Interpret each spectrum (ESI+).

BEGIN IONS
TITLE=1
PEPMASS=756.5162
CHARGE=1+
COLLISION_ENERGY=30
184.0735 100 C5H15NO4P+
86.0974 10 C5H12N+
615.4994 9 C39H67O5+ loss of C2H8NO4P
179.1431 7 C12H19O+
81.0706 6 C6H9+
277.2166 6 C18H29O2+
69.0707 4 C5H9+
125.0000 4 C2H6O4P+
95.0865 3
375.2518 3
99.0813 3
109.1015 3
93.0706 3
129.0547 3
END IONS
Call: Tentative composition C41H75NO9P+. A better scan would help confirm this. tR 142 s.

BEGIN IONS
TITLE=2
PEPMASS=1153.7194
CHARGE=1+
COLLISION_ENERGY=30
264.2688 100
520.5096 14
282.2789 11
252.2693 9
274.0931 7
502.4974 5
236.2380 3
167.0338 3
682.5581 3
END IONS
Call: The ion is C57H105N2O21+. tR 142 s.

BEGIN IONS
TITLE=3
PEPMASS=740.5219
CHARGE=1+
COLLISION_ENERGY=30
599.5011 100
95.0862 36 C7H11+
81.0704 35 C6H9+
184.0737 25 C5H15NO4P+
149.1333 21 C11H17+
121.1017 20 C9H13+
97.1020 20 C7H13+
131.0859 19 C10H11+
67.0551 19 C5H7+
93.0709 18 C7H9+
135.1167 17 C10H15+
265.2500 17
243.2092 16
79.0552 15 C6H7+
END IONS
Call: The ion is C41H75NO8P+. Class: Glycerophospholipids. A better scan would help confirm this. tR 143 s.

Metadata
Organism: Homo sapiens
MS platform: Thermo Q Exactive Orbitrap
Material: whole blood
Extract: methanol
Clinical group: healthy control
Method: reversed-phase C18, positive mode
Run details: chromatography: Reversed phase; Phenomenex Kinetex C18 (30 x 2.1mm,1.7um); sample source: Whole blood
Title: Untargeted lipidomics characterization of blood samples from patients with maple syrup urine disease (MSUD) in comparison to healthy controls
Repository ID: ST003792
